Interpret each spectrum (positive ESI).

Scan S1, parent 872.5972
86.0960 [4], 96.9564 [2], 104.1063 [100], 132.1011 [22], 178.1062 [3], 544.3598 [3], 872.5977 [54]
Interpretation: Ion formula probably C54H82NO8+. Retention 10.8 min.
Peak formulas, by exact mass: 86.0960 C5H12N+; 104.1063 C5H14NO+; 132.1011 C6H14NO2+; 872.5977 precursor

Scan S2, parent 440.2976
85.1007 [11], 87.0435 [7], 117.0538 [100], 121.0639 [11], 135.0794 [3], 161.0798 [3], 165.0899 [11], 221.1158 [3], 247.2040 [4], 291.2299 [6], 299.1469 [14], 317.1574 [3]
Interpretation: Ion formula probably C24H42NO6+. Retention 10.8 min.
Peak formulas, by exact mass: 85.1007 C6H13+; 87.0435 C4H7O2+; 117.0538 C5H9O3+; 121.0639 C8H9O+; 165.0899 C10H13O2+; 247.2040 C17H27O+; 291.2299 C19H31O2+; 299.1469 C15H23O6+

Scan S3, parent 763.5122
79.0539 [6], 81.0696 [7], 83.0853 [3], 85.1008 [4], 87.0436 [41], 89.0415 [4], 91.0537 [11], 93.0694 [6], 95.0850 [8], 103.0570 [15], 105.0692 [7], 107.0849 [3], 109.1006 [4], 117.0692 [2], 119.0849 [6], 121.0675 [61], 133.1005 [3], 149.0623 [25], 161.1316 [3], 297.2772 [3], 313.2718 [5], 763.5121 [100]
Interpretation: Small ions: 161.1316 C12H17+, 119.0849 C9H11+, 109.1006 C8H13+, 105.0692 C8H9+, 95.0850 C7H11+, 93.0694 C7H9+, 91.0537 C7H7+, 87.0436 C4H7O2+, 85.1008 C6H13+, 81.0696 C6H9+, 79.0539 C6H7+. Commonly read as 91.0537 (benzyl or tropylium), though other structures fit. No formula scored well. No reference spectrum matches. Retention 10.9 min.

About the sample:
Source given for the study: environmental samples
Mass spectrometer: Q Exactive
Extract: PPL solid-phase extraction
Bloom: 3
Setting: BEAST 2018 mesocosm experiment
Material: seawater dissolved organic matter
Study: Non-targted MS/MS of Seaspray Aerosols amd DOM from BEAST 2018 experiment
